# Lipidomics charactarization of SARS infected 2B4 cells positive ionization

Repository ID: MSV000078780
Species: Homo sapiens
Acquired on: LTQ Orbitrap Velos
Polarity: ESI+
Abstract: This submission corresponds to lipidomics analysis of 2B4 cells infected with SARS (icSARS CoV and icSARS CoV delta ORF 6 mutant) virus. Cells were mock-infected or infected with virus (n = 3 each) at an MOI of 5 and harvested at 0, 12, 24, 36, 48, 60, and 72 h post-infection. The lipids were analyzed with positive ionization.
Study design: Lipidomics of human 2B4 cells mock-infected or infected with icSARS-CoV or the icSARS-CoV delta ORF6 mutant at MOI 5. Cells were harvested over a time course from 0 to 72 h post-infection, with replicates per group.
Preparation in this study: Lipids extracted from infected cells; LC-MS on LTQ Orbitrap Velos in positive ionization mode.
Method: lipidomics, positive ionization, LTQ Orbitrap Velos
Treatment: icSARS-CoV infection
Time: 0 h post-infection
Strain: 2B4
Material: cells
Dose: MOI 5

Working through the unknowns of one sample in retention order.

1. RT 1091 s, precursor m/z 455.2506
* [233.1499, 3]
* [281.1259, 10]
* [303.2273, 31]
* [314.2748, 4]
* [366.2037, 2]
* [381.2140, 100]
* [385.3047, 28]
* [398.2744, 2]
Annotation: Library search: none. Tentative formulas, best first: C26H35N2O5+ (64% of fragment height).

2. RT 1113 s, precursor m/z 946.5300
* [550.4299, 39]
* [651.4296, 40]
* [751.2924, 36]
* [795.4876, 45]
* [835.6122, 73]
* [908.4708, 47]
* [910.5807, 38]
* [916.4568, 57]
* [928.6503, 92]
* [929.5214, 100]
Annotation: Ion formula probably C47H80NO18+. This scan alone may not settle the call.

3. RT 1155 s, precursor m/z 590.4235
* [121.0640, 24] [C8H9O+]
* [133.0850, 100]
* [147.0794, 13] [C10H11O+]
* [149.0950, 6] [C10H13O+]
* [165.0898, 32] [C10H13O2+]
* [177.1108, 21]
* [209.1158, 14] [C12H17O3+]
* [247.2040, 45] [C17H27O+]
* [273.2194, 6] [C19H29O+]
* [291.2299, 76] [C19H31O2+]
Annotation: Tentatively CCCCCCCCCc1ccc(OCCOCCOCCOCCOCCOCCOCCOCCO)cc1 or a related isomer (C31H56O9, [M+NH4]+).
Chance of each structure for C31H56O9 [M+NH4]+: CCCCCCCCCc1ccc(OCCOCCOCCOCCOCCOCCOCCOCCO)cc1 0.17 | CCCCCCC(C)(C)c1ccc(OCCOCCOCCOCCOCCOCCOCCOCCO)cc1 0.06 | CCC(C)CCC(CC)c1ccc(OCCOCCOCCOCCOCCOCCOCCOCCO)cc1 0.04 | CCCCC(CCCC)c1ccc(OCCOCCOCCOCCOCCOCCOCCOCCO)cc1 0.04 | CCCCCC(C)(CC)c1ccc(OCCOCCOCCOCCOCCOCCOCCOCCO)cc1 0.03 | not listed 0.66

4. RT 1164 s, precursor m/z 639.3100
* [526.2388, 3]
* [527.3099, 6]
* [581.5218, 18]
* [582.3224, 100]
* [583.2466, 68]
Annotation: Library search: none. Tentative formulas, best first: C29H52O13P+ (81% of fragment height). Mass differences fit C4H8 to 583.2466.

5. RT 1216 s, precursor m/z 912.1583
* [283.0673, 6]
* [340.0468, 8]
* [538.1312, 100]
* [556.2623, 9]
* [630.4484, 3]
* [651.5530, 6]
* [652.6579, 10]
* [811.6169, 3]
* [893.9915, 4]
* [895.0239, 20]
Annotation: Tentatively 3-Hydroxy-3-methylglutaryl-CoA, CC(O)(CC(=O)O)CC(=O)SCCNC(=O)CCNC(=O)C(O)C(C)(C)COP(=O)(O)OP(=O)(O)OCC1OC(n2cnc3c(N)ncnc32)C(O)C1OP(=O)(O)O (C27H44N7O20P3S, [M+H]+). Class: Fatty Acyls.
Chance of each structure for C27H44N7O20P3S [M+H]+: 3-Hydroxy-3-methylglutaryl-CoA, CC(O)(CC(=O)O)CC(=O)SCCNC(=O)CCNC(=O)C(O)C(C)(C)COP(=O)(O)OP(=O)(O)OCC1OC(n2cnc3c(N)ncnc32)C(O)C1OP(=O)(O)O 0.57 | 3-Hydroxyadipyl-CoA, CC(C)(COP(=O)(O)OP(=O)(O)OCC1OC(n2cnc3c(N)ncnc32)C(O)C1OP(=O)(O)O)C(O)C(=O)NCCC(=O)NCCSC(=O)CC(O)CCC(=O)O 0.10 | 2-hydroxyadipoyl-CoA, CC(C)(COP(=O)(O)OP(=O)(O)OCC1OC(n2cnc3c(N)ncnc32)C(O)C1OP(=O)(O)O)C(O)C(=O)NCCC(=O)NCCSC(=O)C(O)CCCC(=O)O 0.04 | CC(O)(CCC(=O)SCCNC(=O)CCNC(=O)C(O)C(C)(C)COP(=O)(O)OP(=O)(O)OCC1OC(n2cnc3c(N)ncnc32)C(O)C1OP(=O)(O)O)C(=O)O 0.04 | not listed 0.25

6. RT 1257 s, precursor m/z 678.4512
* [133.0640, 24] [C9H9O+]
* [177.0898, 100] [C11H13O2+]
* [184.0722, 12] [C9H12O4+•]
* [247.2038, 3]
* [291.2300, 5] [C19H31O2+]
Annotation: Ion formula probably C38H64NO9+.

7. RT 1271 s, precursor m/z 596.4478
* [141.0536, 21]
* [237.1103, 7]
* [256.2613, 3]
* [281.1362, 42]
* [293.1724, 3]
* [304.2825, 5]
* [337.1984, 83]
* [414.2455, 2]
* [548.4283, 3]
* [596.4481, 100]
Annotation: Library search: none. Tentative formulas, best first: C34H62NO7+ (100% of fragment height). Assuming C34H62NO7+: fragment formulas: 337.1984 C19H29O5+, 304.2825 C17H38NO3+, 281.1362 C15H21O5+, 256.2613 C16H34NO+, 237.1103 C13H17O4+, 141.0536 C7H9O3+.

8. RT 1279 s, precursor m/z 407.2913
* [239.1048, 16] [C16H15O2+]
* [295.1671, 47] [C20H23O2+]
* [351.2292, 100] [C24H31O2+ loss of C4H8]
* [407.2908, 50] [precursor]
Annotation: Ion formula probably C28H39O2+.
Chance of each structure for C28H38O2 [M+H]+: CC(C)(C)c1cc2c(c(-c3c(O)c(C(C)(C)C)cc4c3CCCC4)c1O)CCCC2 0.26 | CC(C)=CC1=CC(=C2C=C(C(C)(C)C)C(=O)C(C(C)(C)C)=C2)C=C(C(C)(C)C)C1=O 0.05 | CC(C)C1=CC(=C=C2C=C(C(C)(C)C)C(=O)C(C(C)(C)C)=C2)C=C(C(C)(C)C)C1=O (in silico) 0.03 | not listed 0.66

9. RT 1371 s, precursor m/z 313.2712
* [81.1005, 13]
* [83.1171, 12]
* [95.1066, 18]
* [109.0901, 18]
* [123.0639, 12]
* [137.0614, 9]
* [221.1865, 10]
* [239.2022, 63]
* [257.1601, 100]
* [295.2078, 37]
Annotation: Ion formula probably C19H37O3+. This scan alone may not settle the call. Some main peaks are unassigned, so the spectrum may be mixed.

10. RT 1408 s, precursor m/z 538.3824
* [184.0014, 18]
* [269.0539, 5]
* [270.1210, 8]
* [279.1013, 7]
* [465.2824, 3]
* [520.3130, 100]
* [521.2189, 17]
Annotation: Ion formula probably C27H57NO7P+. Some main peaks are unassigned, so the spectrum may be mixed.

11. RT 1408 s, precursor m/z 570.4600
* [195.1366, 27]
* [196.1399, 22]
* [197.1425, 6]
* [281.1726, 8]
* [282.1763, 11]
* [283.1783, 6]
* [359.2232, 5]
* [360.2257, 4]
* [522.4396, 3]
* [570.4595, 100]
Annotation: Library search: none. No confident formula.

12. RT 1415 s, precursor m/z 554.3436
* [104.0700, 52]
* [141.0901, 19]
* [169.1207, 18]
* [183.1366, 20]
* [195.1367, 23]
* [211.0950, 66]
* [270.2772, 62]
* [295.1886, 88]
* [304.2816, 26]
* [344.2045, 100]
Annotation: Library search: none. Tentative formulas, best first: C33H48NO6+ (100% of fragment height). Assuming C33H48NO6+: peaks explained: 344.2045 C17H30NO6+, 304.2816 C17H38NO3+, 295.1886 C17H27O4+, 270.2772 C17H36NO+, 211.0950 C11H15O4+, 195.1367 C12H19O2+, 183.1366 C11H19O2+, 169.1207 C10H17O2+, 141.0901 C8H13O2+, 104.0700 C4H10NO2+.

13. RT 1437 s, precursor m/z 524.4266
* [184.0140, 13]
* [254.2157, 3]
* [270.2351, 20]
* [286.0548, 4]
* [342.1932, 4]
* [469.1258, 4]
* [505.4411, 2]
* [506.3955, 85] [C31H54O5+•]
* [507.4072, 21]
* [524.4283, 100] [precursor]
Annotation: Ion formula probably C31H58NO5+. This scan alone may not settle the call.

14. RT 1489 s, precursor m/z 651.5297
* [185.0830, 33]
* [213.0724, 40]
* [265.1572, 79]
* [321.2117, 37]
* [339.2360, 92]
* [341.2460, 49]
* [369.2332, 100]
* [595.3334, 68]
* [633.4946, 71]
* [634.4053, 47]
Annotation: Ion formula C43H71O4+; adduct and structure open. This scan alone may not settle the call. Some main peaks are unassigned, so the spectrum may be mixed.

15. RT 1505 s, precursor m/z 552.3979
* [184.0213, 21]
* [298.2612, 11]
* [534.3862, 100] [C30H52N3O5+ loss of H2O]
* [535.0249, 5]
Annotation: Ion formula probably C30H54N3O6+.

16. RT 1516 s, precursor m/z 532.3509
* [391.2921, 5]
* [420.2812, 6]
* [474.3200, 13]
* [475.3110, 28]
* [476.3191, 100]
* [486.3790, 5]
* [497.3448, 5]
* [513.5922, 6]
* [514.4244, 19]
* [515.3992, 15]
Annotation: Ion formula probably C31H51NO4P+. This ion alone may not settle the call. Some main peaks are unassigned, so the spectrum may be mixed.

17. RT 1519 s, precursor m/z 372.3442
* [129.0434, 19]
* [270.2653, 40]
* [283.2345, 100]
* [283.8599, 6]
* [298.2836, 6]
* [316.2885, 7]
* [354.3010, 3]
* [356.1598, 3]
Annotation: Ion formula probably C22H46NO3+. This scan alone may not settle the call. Some main peaks are unassigned, so the spectrum may be mixed.

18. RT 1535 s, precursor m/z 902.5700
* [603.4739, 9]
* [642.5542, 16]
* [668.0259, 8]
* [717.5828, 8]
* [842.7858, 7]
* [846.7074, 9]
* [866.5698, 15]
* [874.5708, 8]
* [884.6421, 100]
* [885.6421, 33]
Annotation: Ion formula probably C47H85NO13P+. This scan alone may not settle the call.

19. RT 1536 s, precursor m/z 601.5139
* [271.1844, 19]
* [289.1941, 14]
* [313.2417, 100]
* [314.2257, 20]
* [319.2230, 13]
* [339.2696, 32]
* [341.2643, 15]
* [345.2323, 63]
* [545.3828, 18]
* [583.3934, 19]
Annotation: Ion formula probably C39H69O4+. This scan alone may not settle the call. Some main peaks are unassigned, so the spectrum may be mixed.

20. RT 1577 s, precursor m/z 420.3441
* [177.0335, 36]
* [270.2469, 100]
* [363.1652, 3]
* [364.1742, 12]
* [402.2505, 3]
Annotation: Ion formula probably C26H46NO3+. This scan alone may not settle the call. Some main peaks are unassigned, so the spectrum may be mixed.

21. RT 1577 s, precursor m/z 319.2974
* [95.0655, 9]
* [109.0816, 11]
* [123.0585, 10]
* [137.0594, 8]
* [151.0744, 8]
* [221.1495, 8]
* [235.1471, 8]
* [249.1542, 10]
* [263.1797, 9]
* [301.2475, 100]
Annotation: Ion formula C22H39O+; adduct and structure open. This scan alone may not settle the call. Some main peaks are unassigned, so the spectrum may be mixed.

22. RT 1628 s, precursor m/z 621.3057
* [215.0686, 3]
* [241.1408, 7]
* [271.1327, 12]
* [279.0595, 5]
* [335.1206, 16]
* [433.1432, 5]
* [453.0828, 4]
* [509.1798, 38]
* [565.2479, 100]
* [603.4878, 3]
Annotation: Ion formula C33H51O7P2+; adduct and structure open. This scan alone may not settle the call.

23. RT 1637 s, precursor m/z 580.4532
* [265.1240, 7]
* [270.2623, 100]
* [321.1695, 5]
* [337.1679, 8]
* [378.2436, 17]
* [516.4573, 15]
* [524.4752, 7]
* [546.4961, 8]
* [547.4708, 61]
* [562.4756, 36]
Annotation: Ion formula probably C34H62NO6+. This scan alone may not settle the call. Some main peaks are unassigned, so the spectrum may be mixed.

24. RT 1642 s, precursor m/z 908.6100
* [283.0136, 17] [C15H8O4P+]
* [628.5743, 26]
* [648.6069, 100] [C45H78NO+]
* [649.4725, 20]
* [650.5236, 49] [C39H73NO4P+]
* [712.7080, 15]
* [872.5730, 11] [C47H85O12P+•]
* [873.5822, 13] [C47H86O12P+ loss of H2O + NH3]
* [879.6723, 64]
* [890.5760, 73]
Annotation: Ion formula probably C47H91NO13P+. This ion alone may not settle the call.

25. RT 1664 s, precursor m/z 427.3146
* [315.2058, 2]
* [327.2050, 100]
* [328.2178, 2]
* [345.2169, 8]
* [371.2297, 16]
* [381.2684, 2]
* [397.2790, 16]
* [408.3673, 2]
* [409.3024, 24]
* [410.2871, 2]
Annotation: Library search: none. No confident formula.

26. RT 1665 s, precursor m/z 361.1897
* [249.0656, 34] [C13H14O3P+]
* [305.1280, 100] [C17H22O3P+ loss of C4H8]
* [361.1896, 88] [precursor]
Annotation: Ion formula probably C21H30O3P+. Class: Benzene and substituted derivatives.
Chance of each structure for C21H29O3P [M+H]+: CC(C)(C)c1ccc(OP(C)(=O)Oc2ccc(C(C)(C)C)cc2)cc1 0.19 | CC(C)(C)c1ccccc1OP(C)(=O)Oc1ccccc1C(C)(C)C (in silico) 0.03 | not listed 0.78

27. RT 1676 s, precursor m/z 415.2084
* [119.0483, 100] [C8H7O+]
* [126.9962, 7]
* [133.0371, 5]
* [159.0492, 4]
* [249.0941, 6]
* [277.0913, 8]
* [279.1275, 4]
* [295.1048, 28]
* [309.1329, 7] [C16H21O6+]
* [397.3026, 7]
Annotation: Ion formula probably C24H31O6+.
Chance of each structure for C24H30O6 [M+H]+: Cc1cccc(C(=O)OOC(C)(C)CCC(C)(C)OOC(=O)c2cccc(C)c2)c1 0.14 | not listed 0.86

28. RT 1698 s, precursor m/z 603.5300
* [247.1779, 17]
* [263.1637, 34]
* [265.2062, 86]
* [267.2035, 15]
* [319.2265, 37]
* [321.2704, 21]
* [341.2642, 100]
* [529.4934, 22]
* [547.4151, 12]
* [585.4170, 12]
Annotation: Ion formula probably C39H71O4+.

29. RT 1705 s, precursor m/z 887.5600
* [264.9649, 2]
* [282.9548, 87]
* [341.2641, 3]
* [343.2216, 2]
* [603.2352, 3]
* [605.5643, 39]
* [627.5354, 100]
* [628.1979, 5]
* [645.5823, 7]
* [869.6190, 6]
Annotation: Ion formula probably C47H84O13P+. This scan alone may not settle the call.

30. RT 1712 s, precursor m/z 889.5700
* [282.9667, 49] [C3H8O13P+]
* [283.9605, 14]
* [284.9578, 9]
* [605.6013, 9] [C44H77+]
* [606.5378, 10]
* [607.5739, 22] [C43H75O+]
* [627.5322, 10] [C41H71O4+]
* [628.5691, 14]
* [629.5585, 100]
* [871.5533, 23]
Annotation: A weak lead: PI 38:3, C47H85O13P, [M+H]+. This scan alone may not settle the call.
